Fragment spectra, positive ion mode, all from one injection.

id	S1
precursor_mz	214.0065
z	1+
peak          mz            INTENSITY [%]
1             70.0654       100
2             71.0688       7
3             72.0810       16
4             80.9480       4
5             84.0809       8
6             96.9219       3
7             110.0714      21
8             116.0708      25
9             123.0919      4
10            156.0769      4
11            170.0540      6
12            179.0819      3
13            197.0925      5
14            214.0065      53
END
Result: No confident formula. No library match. RT = 0.3 min

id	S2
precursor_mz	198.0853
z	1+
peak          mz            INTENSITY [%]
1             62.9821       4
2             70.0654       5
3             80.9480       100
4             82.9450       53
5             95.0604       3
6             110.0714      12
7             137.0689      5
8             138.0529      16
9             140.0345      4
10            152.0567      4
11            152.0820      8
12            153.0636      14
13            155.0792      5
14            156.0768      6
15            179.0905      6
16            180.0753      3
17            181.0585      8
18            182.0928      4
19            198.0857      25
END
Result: C6H13N3O3, seen as [M+Na]+; assigned to Citrulline, NC(=O)NCCCC(N)C(=O)O. Some main peaks are unassigned, so the spectrum may be mixed. RT = 0.3 min

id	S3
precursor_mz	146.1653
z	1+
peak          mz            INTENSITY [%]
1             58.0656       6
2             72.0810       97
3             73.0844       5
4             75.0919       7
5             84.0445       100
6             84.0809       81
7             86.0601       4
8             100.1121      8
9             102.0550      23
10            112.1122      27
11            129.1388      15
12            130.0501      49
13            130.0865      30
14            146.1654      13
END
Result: The ion is C7H20N3+. Some main peaks are unassigned, so the spectrum may be mixed. RT = 0.4 min

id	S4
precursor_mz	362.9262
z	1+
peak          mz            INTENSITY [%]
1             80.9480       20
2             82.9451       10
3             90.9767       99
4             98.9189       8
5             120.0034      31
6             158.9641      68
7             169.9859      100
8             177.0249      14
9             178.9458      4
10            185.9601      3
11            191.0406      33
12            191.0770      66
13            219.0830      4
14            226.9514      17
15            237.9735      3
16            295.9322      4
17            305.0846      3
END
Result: Likely inorganic or metal-containing ion. RT = 0.2 min

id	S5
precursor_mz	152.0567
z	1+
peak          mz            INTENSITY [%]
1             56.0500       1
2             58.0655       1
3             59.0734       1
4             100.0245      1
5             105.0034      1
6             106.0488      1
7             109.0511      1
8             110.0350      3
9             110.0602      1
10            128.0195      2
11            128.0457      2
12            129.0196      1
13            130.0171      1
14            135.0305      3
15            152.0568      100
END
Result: The ion is C5H6N5O+. RT = 0.4 min

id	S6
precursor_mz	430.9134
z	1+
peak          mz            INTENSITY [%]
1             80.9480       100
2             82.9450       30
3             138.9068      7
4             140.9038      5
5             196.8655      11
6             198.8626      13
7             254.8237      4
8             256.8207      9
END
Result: Likely inorganic or metal-containing ion. RT = 0.2 min

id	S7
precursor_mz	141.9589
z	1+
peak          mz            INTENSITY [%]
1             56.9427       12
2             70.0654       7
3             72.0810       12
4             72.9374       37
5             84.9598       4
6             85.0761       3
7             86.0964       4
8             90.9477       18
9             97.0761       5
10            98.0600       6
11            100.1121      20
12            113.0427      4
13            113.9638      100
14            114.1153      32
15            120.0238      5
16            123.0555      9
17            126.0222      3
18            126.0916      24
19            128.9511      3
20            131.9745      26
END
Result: Likely inorganic or metal-containing ion. RT = 0.3 min

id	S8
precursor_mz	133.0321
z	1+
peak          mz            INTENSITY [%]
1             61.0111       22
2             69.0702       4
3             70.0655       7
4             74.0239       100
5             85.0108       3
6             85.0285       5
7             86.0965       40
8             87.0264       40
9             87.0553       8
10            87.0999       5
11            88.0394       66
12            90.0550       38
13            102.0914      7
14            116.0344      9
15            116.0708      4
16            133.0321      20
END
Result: Neutral losses: CH2O2 to 87.0264. Fragments with one fitting formula: 87.0553 C3H7N2O+, 85.0285 C4H5O2+. No confident formula. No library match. RT = 0.3 min

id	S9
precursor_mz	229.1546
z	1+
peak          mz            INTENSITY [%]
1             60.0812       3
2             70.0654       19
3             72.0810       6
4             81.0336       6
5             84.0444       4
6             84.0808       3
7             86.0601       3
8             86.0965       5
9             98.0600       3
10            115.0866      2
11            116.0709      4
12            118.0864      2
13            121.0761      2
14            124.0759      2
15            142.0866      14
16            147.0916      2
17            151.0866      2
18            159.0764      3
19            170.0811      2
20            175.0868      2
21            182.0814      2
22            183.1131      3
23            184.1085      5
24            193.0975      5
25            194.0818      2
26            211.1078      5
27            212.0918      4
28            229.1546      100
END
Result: Ion C11H21N2O3+, likely [M+H]+ of C11H20N2O3; structure open. A better scan would help confirm this. RT = 0.4 min.
Peak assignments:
  60.0812 C3H10N+ loss of C8H11NO3
  70.0654 C4H8N+ loss of C7H13NO3
  72.0810 C4H10N+ loss of C7H11NO3
  81.0336 C5H5O+ loss of C6H16N2O2
  84.0444 C4H6NO+ loss of C7H15NO2
  84.0808 C5H10N+ loss of C6H11NO3
  86.0601 C4H8NO+ loss of C7H13NO2
  86.0965 C5H12N+ loss of C6H9NO3
  98.0600 C5H8NO+ loss of C6H13NO2
  115.0866 C5H11N2O+ loss of C6H10O2
  116.0709 C5H10NO2+ loss of C6H11NO
  118.0864 C5H12NO2+ loss of C6H9NO
  121.0761 C7H9N2+ loss of C4H12O3
  124.0759 C7H10NO+ loss of C4H11NO2
  142.0866 C7H12NO2+ loss of C4H9NO
  147.0916 C9H11N2+ loss of C2H10O3
  151.0866 C8H11N2O+ loss of C3H10O2
  159.0764 C6H11N2O3+ loss of C5H10
  170.0811 C8H12NO3+ loss of C3H9N
  183.1131 C9H15N2O2+ loss of C2H6O
  229.1546 C11H21N2O3+ (precursor)

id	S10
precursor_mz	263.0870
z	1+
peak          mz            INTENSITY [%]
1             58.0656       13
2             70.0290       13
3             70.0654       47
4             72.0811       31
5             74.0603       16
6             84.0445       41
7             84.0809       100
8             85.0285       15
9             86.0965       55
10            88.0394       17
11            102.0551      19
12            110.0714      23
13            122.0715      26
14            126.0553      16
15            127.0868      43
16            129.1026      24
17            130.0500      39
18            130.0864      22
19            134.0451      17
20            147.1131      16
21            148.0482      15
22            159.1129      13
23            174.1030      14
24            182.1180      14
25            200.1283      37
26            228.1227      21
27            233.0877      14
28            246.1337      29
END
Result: Tentatively Asp-Glu, NC(CC(=O)O)C(=O)NC(CCC(=O)O)C(=O)O or a related isomer (C9H14N2O7, [M+H]+). A better scan would help confirm this. RT = 0.3 min.
Peak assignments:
  58.0656 C3H8N+
  70.0290 C3H4NO+ loss of C6H11NO6
  70.0654 C4H8N+ loss of C5H7NO7
  72.0811 C4H10N+ loss of C5H5NO7
  74.0603 C3H8NO+ loss of C6H7NO6
  84.0445 C4H6NO+ loss of C5H9NO6
  84.0809 C5H10N+ loss of C4H5NO7
  85.0285 C4H5O2+ loss of C5H10N2O5
  86.0965 C5H12N+ loss of C4H3NO7
  88.0394 C3H6NO2+ loss of C6H9NO5
  102.0551 C4H8NO2+ loss of C5H7NO5
  126.0553 C6H8NO2+ loss of C3H7NO5
  127.0868 C6H11N2O+ loss of C3H4O6
  129.1026 C6H13N2O+ loss of C3H2O6
  130.0500 C5H8NO3+ loss of C4H7NO4
  130.0864 C6H12NO2+ loss of C3H3NO5
  134.0451 C4H8NO4+ loss of C5H7NO3
  147.1131 C6H15N2O2+ loss of C3O5

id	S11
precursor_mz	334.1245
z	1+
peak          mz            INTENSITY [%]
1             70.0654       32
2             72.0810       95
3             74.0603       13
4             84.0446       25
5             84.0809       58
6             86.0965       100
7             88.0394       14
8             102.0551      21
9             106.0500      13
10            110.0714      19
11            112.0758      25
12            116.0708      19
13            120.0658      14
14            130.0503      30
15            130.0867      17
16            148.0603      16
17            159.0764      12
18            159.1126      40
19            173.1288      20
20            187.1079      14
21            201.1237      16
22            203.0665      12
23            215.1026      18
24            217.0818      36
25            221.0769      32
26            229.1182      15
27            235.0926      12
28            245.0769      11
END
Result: Tentatively Asp-Ala-Glu, CC(NC(=O)C(N)CC(=O)O)C(=O)NC(CCC(=O)O)C(=O)O or a related isomer (C12H19N3O8, [M+H]+). RT = 0.3 min.
Peak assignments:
  70.0654 C4H8N+
  72.0810 C4H10N+
  74.0603 C3H8NO+
  84.0446 C4H6NO+
  84.0809 C5H10N+
  86.0965 C5H12N+
  88.0394 C3H6NO2+
  102.0551 C4H8NO2+
  106.0500 C3H8NO3+
  110.0714 C5H8N3+
  112.0758 C6H10NO+
  116.0708 C5H10NO2+
  120.0658 C4H10NO3+
  130.0503 C5H8NO3+
  130.0867 C6H12NO2+
  148.0603 C5H10NO4+ loss of C7H10N2O4
  159.0764 C6H11N2O3+ loss of C6H9NO5
  159.1126 C7H15N2O2+ loss of C5H5NO6
  173.1288 C8H17N2O2+ loss of C4H3NO6
  187.1079 C8H15N2O3+ loss of C4H5NO5
  201.1237 C9H17N2O3+ loss of C3H3NO5
  203.0665 C7H11N2O5+ loss of C5H9NO3
  215.1026 C9H15N2O4+ loss of C3H5NO4
  217.0818 C8H13N2O5+ loss of C4H7NO3
  221.0769 C7H13N2O6+ loss of C5H7NO2
  229.1182 C10H17N2O4+ loss of C2H3NO4
  235.0926 C8H15N2O6+ loss of C4H5NO2
  245.0769 C9H13N2O6+ loss of C3H7NO2

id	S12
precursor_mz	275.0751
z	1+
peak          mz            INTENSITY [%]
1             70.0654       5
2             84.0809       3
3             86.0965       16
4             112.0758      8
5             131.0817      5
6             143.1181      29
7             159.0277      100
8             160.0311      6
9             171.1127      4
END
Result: [M+Na]+ of C10H12N4O4, probably Deoxyinosine, O=c1[nH]cnc2c1ncn2C1CC(O)C(CO)O1. Likely class: Purine nucleosides. RT = 0.4 min.
Ranked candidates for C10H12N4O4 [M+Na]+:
  Deoxyinosine, O=c1[nH]cnc2c1ncn2C1CC(O)C(CO)O1 0.75
  none of these 0.25
Peak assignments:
  70.0654 C4H8N+
  112.0758 C6H10NO+ loss of C4H2N3NaO3
  159.0277 C5H4N4NaO+ loss of C5H8O3

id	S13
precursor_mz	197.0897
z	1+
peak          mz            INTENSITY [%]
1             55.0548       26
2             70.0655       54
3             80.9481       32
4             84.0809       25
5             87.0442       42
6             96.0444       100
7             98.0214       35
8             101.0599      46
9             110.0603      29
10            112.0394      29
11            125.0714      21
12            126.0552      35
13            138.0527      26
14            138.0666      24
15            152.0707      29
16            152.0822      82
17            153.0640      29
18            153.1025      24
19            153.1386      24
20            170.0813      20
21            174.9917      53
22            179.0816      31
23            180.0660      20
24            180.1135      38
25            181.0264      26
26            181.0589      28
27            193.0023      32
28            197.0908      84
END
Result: [M+Na]+ of C7H14N2O3; probably Gly-Val, CC(C)C(NC(=O)CN)C(=O)O or a near isomer. This ion alone may not settle the call. RT = 0.4 min.
Peak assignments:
  55.0548 C4H7+ loss of C3H7N2NaO3
  70.0655 C4H8N+ loss of C3H6NNaO3
  84.0809 C5H10N+ loss of C2H4NNaO3
  87.0442 C4H7O2+ loss of C3H7N2NaO
  96.0444 C5H6NO+ loss of C2H8NNaO2
  98.0214 C2H5NNaO2+ loss of C5H9NO
  101.0599 C5H9O2+ loss of C2H5N2NaO
  110.0603 C6H8NO+ loss of CH6NNaO2
  112.0394 C5H6NO2+ loss of C2H8NNaO
  125.0714 C6H9N2O+ loss of CH5NaO2
  126.0552 C6H8NO2+ loss of CH6NNaO
  138.0527 C5H9NNaO2+ loss of C2H5NO
  153.0640 C5H10N2NaO2+ loss of C2H4O
  181.0589 C6H10N2NaO3+ loss of CH4
  197.0908 C7H14N2NaO3+ (precursor)

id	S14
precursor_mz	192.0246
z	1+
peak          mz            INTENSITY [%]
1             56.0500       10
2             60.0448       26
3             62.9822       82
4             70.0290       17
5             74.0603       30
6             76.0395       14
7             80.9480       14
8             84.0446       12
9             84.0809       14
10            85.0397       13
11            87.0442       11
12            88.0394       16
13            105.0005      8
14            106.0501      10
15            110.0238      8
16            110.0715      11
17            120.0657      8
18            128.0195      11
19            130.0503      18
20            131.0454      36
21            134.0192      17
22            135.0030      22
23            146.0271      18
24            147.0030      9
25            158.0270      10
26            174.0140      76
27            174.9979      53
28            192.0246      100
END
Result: Neutral losses: NH3 to 174.9979, H2O to 174.0140, CH3NO to 147.0030, C5H7NO3 to 62.9822. No confident formula. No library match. RT = 0.3 min

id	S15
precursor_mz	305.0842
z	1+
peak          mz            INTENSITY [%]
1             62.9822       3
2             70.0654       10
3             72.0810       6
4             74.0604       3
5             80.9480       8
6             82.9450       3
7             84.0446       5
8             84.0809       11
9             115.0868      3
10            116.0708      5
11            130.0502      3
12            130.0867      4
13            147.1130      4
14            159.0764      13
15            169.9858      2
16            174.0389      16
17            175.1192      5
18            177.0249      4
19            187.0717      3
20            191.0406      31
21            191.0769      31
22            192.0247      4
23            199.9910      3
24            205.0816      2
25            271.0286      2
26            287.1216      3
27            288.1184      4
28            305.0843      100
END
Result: Fragments with one fitting formula: 159.0764 C6H11N2O3+, 130.0867 C6H12NO2+, 130.0502 C5H8NO3+, 116.0708 C5H10NO2+, 115.0868 C5H11N2O+, 84.0809 C5H10N+, 84.0446 C4H6NO+, 74.0604 C3H8NO+, 72.0810 C4H10N+, 70.0654 C4H8N+. No confident formula. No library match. RT = 0.3 min

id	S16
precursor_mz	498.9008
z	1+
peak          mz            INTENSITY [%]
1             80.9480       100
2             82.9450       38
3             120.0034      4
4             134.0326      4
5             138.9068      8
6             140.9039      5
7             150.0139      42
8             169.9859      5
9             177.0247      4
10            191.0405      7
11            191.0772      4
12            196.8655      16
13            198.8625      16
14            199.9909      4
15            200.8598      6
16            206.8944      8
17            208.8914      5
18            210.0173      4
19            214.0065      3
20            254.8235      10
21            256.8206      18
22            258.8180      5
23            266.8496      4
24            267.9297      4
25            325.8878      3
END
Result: Likely inorganic or metal-containing ion. RT = 0.2 min

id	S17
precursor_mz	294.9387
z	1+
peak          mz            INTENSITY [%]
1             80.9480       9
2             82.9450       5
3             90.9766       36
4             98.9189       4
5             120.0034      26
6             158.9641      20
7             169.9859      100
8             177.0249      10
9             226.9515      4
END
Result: Probably not a sample metabolite as such: salt cluster ion, C4O4F6Na3+. RT = 0.2 min

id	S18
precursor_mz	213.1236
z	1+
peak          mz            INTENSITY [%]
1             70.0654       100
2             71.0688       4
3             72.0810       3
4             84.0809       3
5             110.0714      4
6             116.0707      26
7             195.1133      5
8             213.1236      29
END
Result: Tentatively Pro-Pro, O=C(O)C1CCCN1C(=O)C1CCCN1 or a related isomer (C10H16N2O3, [M+H]+). Likely class: Carboxylic acids and derivatives. RT = 0.3 min.
Ranked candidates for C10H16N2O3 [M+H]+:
  Pro-Pro, O=C(O)C1CCCN1C(=O)C1CCCN1 0.57
  none of these 0.43
Peak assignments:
  70.0654 C4H8N+ loss of C6H9NO3
  116.0707 C5H10NO2+ loss of C5H7NO
  195.1133 C10H15N2O2+ loss of H2O
  213.1236 C10H17N2O3+ (precursor)

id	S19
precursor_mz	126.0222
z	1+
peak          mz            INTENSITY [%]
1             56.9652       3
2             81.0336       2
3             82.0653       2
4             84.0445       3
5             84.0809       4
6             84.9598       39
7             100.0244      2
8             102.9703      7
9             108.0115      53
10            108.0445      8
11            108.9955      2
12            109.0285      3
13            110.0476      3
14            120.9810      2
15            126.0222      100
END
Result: [M+H]+ of C2H7NO3S, probably Taurine, NCCS(=O)(=O)O. RT = 0.3 min

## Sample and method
Species: Mus musculus
Acquired on: Q Exactive
Study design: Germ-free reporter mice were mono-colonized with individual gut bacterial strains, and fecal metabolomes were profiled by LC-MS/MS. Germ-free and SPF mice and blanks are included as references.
Run details: material: feces
Title: Mono-Colonized GF Reporter Mice
